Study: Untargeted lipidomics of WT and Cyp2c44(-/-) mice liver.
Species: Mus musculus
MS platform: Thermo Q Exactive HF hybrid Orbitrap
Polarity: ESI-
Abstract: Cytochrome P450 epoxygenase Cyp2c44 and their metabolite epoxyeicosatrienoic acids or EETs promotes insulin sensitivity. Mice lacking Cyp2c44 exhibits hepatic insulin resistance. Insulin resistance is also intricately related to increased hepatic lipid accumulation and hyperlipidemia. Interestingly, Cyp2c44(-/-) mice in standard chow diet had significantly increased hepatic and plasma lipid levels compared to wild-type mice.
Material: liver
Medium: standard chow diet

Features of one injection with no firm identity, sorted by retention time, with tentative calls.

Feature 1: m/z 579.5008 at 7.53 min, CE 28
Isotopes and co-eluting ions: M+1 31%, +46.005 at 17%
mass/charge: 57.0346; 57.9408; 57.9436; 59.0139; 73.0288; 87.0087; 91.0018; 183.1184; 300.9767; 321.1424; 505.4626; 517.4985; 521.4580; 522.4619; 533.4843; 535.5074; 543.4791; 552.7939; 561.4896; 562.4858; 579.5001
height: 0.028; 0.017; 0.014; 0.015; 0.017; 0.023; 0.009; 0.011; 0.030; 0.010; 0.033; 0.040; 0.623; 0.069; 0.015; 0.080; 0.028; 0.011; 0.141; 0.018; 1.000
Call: Ion C36H67O5-, likely [M-H]- of C36H68O5; structure open.
Assigned peaks: m/z 57.0346 C3H5O-; m/z 505.4626 C33H61O3-; m/z 517.4985 C35H65O2-; m/z 521.4580 C33H61O4-; m/z 543.4791 C36H63O3-; m/z 561.4896 C36H65O4-; m/z 579.5001 precursor

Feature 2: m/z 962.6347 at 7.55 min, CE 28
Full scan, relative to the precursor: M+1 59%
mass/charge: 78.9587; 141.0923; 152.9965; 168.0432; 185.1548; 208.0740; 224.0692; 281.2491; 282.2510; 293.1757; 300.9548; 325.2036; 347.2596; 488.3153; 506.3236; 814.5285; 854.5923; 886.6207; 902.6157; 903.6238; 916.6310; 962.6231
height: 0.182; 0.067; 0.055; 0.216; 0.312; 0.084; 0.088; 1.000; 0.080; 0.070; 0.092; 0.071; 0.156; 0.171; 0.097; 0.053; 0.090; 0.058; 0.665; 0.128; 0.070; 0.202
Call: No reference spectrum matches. Formula: undetermined. Precursor loses C2H4O2 to 902.6157. Low-mass fragments fit 141.0923 C8H13O2-.

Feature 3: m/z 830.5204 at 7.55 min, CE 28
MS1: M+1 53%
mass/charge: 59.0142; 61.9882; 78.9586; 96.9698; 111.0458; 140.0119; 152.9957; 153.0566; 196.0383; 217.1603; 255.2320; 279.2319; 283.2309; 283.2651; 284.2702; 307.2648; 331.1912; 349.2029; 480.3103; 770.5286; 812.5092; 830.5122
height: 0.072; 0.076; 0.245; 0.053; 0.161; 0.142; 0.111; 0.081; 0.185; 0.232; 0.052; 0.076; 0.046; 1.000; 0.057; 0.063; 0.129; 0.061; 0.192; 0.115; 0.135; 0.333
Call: [M-H]- of C43H78NO12P; a weak lead is CCCCCCCCC=CCCCCCCCC(=O)OCC(COP(=O)(O)OCCN)OC(=O)CCCC=CCC1C(O)CC(O)OC1C=CC(O)CCCCC or something close to it.
Assigned peaks: m/z 59.0142 C2H3O2-; m/z 78.9586 O3P-; m/z 96.9698 H2O4P-; m/z 111.0458 C6H7O2-; m/z 140.0119 C2H7NO4P-; m/z 152.9957 C3H6O5P-; m/z 153.0566 C8H9O3-; m/z 196.0383 C5H11NO5P-; m/z 217.1603 C15H21O-; m/z 283.2651 C18H35O2-; m/z 307.2648 C20H35O2-; m/z 331.1912 C20H27O4-; m/z 349.2029 C20H29O5-; m/z 480.3103 C23H47NO7P-; m/z 812.5092 C43H75NO11P-; m/z 830.5122 precursor

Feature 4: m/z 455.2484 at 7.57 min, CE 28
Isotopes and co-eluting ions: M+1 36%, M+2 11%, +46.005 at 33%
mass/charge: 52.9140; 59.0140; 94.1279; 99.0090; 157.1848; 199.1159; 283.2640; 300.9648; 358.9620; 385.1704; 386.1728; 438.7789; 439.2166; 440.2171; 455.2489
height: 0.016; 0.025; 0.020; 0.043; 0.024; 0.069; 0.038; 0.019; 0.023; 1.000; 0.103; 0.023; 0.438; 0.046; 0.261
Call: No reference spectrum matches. Tentative formulas, best first: C24H39O6S- 0.86. If right, neutral C24H40O6S, [M-H]-. Assuming C24H39O6S-: fragments: 439.2166 C23H35O6S-, 385.1704 C19H29O6S-, 199.1159 C11H19OS-, 99.0090 C4H3O3-.

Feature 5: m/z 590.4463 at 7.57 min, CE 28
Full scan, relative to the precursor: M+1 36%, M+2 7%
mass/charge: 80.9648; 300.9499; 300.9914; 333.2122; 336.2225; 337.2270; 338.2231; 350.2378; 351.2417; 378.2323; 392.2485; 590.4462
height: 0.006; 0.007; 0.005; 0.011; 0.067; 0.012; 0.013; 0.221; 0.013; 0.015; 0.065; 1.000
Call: Best ion formula, uncertain: C32H64NO6S-.
Assigned peaks: m/z 333.2122 C17H33O4S-; m/z 336.2225 C16H34NO4S-; m/z 350.2378 C17H36NO4S-; m/z 378.2323 C18H36NO5S-; m/z 392.2485 C19H38NO5S-; m/z 590.4462 precursor
Candidates for C32H65NO6S [M-H]-, with the chance of each: CC(C)CCCCCCCCCCCC(O)C(CS(=O)(=O)O)NC(=O)C(O)CCCCCCCCCCC(C)C: 0.08; CCCCCCCCCCCCCCC(O)C(CS(=O)(=O)O)NC(=O)C(O)CCCCCCCCCCCCC: 0.04; other: 0.88

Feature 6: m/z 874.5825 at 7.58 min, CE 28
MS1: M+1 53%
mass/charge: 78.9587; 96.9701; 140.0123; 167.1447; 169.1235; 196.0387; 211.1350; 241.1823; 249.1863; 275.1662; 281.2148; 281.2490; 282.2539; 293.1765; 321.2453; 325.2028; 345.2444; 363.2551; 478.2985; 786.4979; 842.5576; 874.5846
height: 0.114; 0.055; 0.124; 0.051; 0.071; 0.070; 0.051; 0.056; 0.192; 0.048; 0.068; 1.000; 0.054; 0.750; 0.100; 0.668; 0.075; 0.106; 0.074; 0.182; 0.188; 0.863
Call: Ion C46H85NO12P-, likely [M-H]- of C46H86NO12P; structure open.
Assigned peaks: m/z 78.9587 O3P-; m/z 96.9701 H2O4P-; m/z 140.0123 C2H7NO4P-; m/z 167.1447 C11H19O-; m/z 169.1235 C10H17O2-; m/z 196.0387 C5H11NO5P-; m/z 211.1350 C12H19O3-; m/z 241.1823 C14H25O3-; m/z 249.1863 C16H25O2-; m/z 275.1662 C17H23O3-; m/z 281.2490 C18H33O2-; m/z 293.1765 C17H25O4-; m/z 325.2028 C18H29O5-; m/z 345.2444 C22H33O3-; m/z 363.2551 C22H35O4-; m/z 478.2985 C30H40NO4-; m/z 842.5576 C45H81NO11P-; m/z 874.5846 precursor

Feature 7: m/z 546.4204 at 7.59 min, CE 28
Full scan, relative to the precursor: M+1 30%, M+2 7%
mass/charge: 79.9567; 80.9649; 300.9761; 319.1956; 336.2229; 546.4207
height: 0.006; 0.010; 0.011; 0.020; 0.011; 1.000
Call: Ion C30H60NO5S-, likely [M-H]- of C30H61NO5S; structure open.
Assigned peaks: m/z 80.9649 HO3S-; m/z 319.1956 C16H31O4S-; m/z 336.2229 C16H34NO4S-; m/z 546.4207 precursor
Candidates for C30H61NO5S [M-H]-, with the chance of each: 3-hydroxy-2-(tetradecanoylamino)hexadecane-1-sulfonic acid, CCCCCCCCCCCCCC(=O)NC(CS(=O)(=O)O)C(O)CCCCCCCCCCCCC: 0.43; 1-(dodecylamino)-10-hydroxy-1-oxooctadecane-9-sulfonic acid, CCCCCCCCCCCCN=C(O)CCCCCCCC(C(O)CCCCCCCC)S(=O)(=O)O: 0.07; other: 0.50

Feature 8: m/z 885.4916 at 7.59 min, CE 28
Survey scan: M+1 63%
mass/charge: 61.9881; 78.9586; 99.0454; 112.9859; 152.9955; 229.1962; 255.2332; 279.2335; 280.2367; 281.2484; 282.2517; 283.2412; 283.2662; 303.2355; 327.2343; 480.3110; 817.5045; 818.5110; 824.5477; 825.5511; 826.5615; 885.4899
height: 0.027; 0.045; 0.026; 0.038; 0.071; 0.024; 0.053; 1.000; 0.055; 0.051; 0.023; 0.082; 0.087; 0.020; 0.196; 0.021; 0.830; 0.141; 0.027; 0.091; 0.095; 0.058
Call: Best ion formula, uncertain: C47H75NaO12P-.
Assigned peaks: m/z 78.9586 O3P-; m/z 255.2332 C16H31O2-; m/z 279.2335 C18H31O2-; m/z 281.2484 C18H33O2-; m/z 327.2343 C22H31O2-; m/z 818.5110 C46H75O10P-•; m/z 885.4899 precursor

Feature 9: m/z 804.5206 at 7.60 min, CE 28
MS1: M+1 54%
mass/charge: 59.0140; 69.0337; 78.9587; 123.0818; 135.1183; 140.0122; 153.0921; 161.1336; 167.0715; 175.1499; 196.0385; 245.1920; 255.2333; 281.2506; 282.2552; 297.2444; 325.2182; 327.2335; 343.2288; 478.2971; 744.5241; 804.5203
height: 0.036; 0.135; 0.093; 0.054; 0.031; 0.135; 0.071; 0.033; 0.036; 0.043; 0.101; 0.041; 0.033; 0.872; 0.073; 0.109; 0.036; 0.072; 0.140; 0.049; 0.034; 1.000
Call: Composition C45H75NO9P-; not identified further.

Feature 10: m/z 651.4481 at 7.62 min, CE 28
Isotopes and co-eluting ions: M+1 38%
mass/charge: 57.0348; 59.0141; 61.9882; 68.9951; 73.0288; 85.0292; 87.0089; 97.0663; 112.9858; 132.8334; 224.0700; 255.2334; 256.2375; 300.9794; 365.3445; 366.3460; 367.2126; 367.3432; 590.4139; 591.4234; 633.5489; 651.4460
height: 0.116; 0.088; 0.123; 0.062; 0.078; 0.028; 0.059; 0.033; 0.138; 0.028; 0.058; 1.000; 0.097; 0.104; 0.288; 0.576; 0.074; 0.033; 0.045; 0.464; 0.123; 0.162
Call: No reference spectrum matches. Formula: undetermined. Low-mass fragments fit 87.0089 C3H3O3-, 59.0141 C2H3O2-, 57.0348 C3H5O-.

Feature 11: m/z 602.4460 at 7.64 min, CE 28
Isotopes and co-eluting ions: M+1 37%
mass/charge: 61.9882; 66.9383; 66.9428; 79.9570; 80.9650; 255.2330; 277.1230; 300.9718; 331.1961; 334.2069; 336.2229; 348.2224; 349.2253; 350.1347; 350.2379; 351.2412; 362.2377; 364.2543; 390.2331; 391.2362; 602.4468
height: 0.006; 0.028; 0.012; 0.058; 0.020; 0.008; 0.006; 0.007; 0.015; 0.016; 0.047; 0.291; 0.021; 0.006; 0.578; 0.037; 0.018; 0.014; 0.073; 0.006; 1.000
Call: Best ion formula, uncertain: C33H64NO6S-.
Assigned peaks: m/z 336.2229 C16H34NO4S-; m/z 348.2224 C17H34NO4S-; m/z 350.2379 C17H36NO4S-; m/z 390.2331 C19H36NO5S-; m/z 602.4468 precursor
Candidates for C33H65NO6S [M-H]-, with the chance of each: CCCCCCC=CCCCCCCC(O)C(=O)N(CC(O)CCCCCCCCCCCCCC)CS(=O)(=O)O: 0.09; CCCCCCCCC=CCCCCC(O)C(=O)NC(CS(=O)(=O)O)C(O)CCCCCCCCCCCCCC: 0.03; other: 0.88

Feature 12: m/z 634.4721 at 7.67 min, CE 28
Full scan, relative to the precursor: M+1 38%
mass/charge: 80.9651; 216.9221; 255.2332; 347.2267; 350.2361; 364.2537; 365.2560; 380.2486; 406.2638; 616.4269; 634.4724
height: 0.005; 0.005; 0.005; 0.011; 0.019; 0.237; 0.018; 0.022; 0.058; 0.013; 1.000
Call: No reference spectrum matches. Tentative formulas, best first: C34H68NO7S- 0.30.

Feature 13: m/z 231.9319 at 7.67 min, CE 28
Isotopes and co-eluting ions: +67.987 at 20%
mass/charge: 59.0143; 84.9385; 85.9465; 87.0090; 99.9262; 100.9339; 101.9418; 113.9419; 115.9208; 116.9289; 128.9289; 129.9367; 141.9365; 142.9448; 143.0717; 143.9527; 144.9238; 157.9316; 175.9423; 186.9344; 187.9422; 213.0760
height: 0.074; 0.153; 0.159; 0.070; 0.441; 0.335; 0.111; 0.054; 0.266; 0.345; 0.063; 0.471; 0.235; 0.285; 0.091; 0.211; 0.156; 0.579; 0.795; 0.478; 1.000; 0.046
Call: Likely inorganic or metal-containing ion.

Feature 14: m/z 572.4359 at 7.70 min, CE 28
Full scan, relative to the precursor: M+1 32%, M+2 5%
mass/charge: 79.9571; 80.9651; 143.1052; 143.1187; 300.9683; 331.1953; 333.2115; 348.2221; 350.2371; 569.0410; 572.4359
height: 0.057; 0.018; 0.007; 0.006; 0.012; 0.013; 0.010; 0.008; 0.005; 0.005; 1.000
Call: [M-H]- of C32H63NO5S; a weak lead is CCCCCC=CCCCCCCCC(=O)NC(CS(=O)(=O)O)C(O)CCCCCCCCCCCCCC or something close to it. Likely class: Fatty Acyls.
Assigned peaks: m/z 80.9651 HO3S-; m/z 331.1953 C17H31O4S-; m/z 333.2115 C17H33O4S-; m/z 348.2221 C17H34NO4S-; m/z 350.2371 C17H36NO4S-; m/z 572.4359 precursor
Candidates for C32H63NO5S [M-H]-, with the chance of each: CCCCCC=CCCCCCCCC(=O)NC(CS(=O)(=O)O)C(O)CCCCCCCCCCCCCC: 0.51; CC(C)CCCCCCCCCC=CC(O)C(CS(=O)(=O)O)NC(=O)CCCCCCCCCCCC(C)C (in silico): 0.03; other: 0.46

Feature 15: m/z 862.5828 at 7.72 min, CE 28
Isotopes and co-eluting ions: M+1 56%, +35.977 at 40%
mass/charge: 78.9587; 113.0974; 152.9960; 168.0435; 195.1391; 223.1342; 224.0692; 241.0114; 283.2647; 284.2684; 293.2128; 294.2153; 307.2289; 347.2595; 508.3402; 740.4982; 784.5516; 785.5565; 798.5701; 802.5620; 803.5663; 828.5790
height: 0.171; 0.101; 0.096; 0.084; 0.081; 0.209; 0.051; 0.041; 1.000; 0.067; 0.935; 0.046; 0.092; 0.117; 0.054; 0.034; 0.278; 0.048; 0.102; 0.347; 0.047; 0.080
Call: Ion C45H85NO12P-, likely [M+HCOO]- of C44H84NO10P; structure open.
Assigned peaks: m/z 78.9587 O3P-; m/z 113.0974 C7H13O-; m/z 152.9960 C3H6O5P-; m/z 168.0435 C4H11NO4P-; m/z 195.1391 C12H19O2-; m/z 223.1342 C13H19O3-; m/z 224.0692 C7H15NO5P-; m/z 241.0114 C6H10O8P-; m/z 283.2647 C18H35O2-; m/z 293.2128 C18H29O3-; m/z 307.2289 C19H31O3-; m/z 347.2595 C22H35O3-; m/z 508.3402 C25H51NO7P-; m/z 784.5516 C43H79NO9P-; m/z 802.5620 C43H81NO10P-

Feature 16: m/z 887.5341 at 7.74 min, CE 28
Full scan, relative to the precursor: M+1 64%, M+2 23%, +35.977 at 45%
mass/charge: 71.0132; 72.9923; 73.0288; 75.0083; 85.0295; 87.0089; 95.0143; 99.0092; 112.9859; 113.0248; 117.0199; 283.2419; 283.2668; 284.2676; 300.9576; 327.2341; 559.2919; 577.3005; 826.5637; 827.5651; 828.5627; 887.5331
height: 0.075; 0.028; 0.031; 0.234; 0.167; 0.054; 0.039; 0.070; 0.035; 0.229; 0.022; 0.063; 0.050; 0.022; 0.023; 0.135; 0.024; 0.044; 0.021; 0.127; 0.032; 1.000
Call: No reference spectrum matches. Formula: undetermined. Low-mass fragments fit 117.0199 C4H5O4-, 113.0248 C5H5O3-, 99.0092 C4H3O3-, 95.0143 C5H3O2-, 87.0089 C3H3O3-, 85.0295 C4H5O2-, 75.0083 C2H3O3-. Commonly read as 113.0248 (hexuronic acid or hexose fragment), though other structures fit.

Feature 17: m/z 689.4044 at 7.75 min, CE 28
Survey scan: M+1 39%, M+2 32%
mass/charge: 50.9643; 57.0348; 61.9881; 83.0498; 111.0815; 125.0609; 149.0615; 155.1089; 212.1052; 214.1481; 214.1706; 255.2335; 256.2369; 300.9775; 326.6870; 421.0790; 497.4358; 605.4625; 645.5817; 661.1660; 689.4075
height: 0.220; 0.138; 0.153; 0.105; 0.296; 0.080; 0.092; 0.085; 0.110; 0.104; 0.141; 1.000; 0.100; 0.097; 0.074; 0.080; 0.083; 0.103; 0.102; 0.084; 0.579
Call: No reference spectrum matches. Formula: undetermined. Low-mass fragments fit 125.0609 C7H9O2-, 111.0815 C7H11O-, 57.0348 C3H5O-.

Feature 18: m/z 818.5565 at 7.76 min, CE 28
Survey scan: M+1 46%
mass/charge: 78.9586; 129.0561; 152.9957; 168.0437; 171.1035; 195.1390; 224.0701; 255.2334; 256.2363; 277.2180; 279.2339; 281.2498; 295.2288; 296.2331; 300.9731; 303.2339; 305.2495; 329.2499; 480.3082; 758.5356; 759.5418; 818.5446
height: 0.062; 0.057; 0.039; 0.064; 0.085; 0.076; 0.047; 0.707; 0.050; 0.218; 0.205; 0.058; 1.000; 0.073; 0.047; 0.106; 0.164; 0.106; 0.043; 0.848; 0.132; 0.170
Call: Tentatively the lipid PC 34:2;O (C42H80NO9P, [M+HCOO]-).
Assigned peaks: m/z 78.9586 O3P-; m/z 129.0561 C6H9O3-; m/z 168.0437 C4H11NO4P-; m/z 171.1035 C9H15O3-; m/z 195.1390 C12H19O2-; m/z 224.0701 C7H15NO5P-; m/z 255.2334 C16H31O2-; m/z 277.2180 C18H29O2-; m/z 279.2339 C18H31O2-; m/z 281.2498 C18H33O2-; m/z 295.2288 C18H31O3-; m/z 303.2339 C20H31O2-; m/z 305.2495 C20H33O2-; m/z 329.2499 C22H33O2-; m/z 758.5356 C41H77NO9P-

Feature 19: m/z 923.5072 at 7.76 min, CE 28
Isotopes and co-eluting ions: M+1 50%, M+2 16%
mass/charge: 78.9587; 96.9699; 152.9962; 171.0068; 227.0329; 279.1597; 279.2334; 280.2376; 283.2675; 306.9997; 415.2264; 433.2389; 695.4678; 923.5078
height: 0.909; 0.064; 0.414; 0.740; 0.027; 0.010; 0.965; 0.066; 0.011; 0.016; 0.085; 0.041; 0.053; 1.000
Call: Ion C45H81O15P2-, likely [M-H]- of C45H82O15P2; structure open. Likely class: Glycerophospholipids.
Assigned peaks: m/z 78.9587 O3P-; m/z 96.9699 H2O4P-; m/z 152.9962 C3H6O5P-; m/z 171.0068 C3H8O6P-; m/z 279.2334 C18H31O2-; m/z 415.2264 C21H36O6P-; m/z 433.2389 C28H33O4-; m/z 695.4678 C39H68O8P-; m/z 923.5078 precursor
Candidates for C45H82O15P2 [M-H]-, with the chance of each: CCCCCC=CCC=CCCCCCCCC(=O)OCC(COP(=O)(O)OCC(O)COP(=O)(O)OCC(O)CO)OC(=O)CCCCCCCC=CCC=CCCCCC (in silico): 0.20; CCCCCC=CCC=CCCCCCCCC(=O)OCC(O)COP(=O)(O)OCC(O)COP(=O)(O)OCC(O)COC(=O)CCCCCCCC=CCC=CCCCCC: 0.09; other: 0.71

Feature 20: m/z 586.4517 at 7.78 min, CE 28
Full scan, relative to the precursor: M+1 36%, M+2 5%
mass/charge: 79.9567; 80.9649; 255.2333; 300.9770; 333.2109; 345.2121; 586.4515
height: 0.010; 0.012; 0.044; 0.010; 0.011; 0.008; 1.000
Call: [M-H]- of C33H65NO5S; a weak lead is CCCCCCC=CCCCCCCCC(=O)NC(CS(=O)(=O)O)C(O)CCCCCCCCCCCCCC or something close to it. Likely class: Fatty Acyls. This scan alone may not settle the call.
Assigned peaks: m/z 80.9649 HO3S-; m/z 255.2333 C16H31O2-; m/z 333.2109 C17H33O4S-; m/z 345.2121 C18H33O4S-; m/z 586.4515 precursor
Candidates for C33H65NO5S [M-H]-, with the chance of each: CCCCCCC=CCCCCCCCC(=O)NC(CS(=O)(=O)O)C(O)CCCCCCCCCCCCCC: 0.69; other: 0.31

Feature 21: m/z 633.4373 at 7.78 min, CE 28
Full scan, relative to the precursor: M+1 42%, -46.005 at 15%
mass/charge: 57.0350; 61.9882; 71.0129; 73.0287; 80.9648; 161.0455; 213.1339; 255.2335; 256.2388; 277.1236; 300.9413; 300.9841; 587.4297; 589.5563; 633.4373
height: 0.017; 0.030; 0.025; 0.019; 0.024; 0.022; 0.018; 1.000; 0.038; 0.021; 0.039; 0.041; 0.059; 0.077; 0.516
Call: Best ion formula, uncertain: C37H61O8-.
Assigned peaks: m/z 255.2335 C16H31O2-; m/z 633.4373 precursor

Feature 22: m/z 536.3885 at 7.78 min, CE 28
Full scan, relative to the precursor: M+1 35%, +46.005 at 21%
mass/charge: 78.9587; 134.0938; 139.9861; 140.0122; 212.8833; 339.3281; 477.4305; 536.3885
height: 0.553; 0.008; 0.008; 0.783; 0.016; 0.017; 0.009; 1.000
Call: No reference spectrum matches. Tentative formulas, best first: C31H55NO4P- 0.86. If right, neutral C31H56NO4P, [M-H]-. Assuming C31H55NO4P-: main product ions: 140.0122 C2H7NO4P-, 78.9587 O3P-.
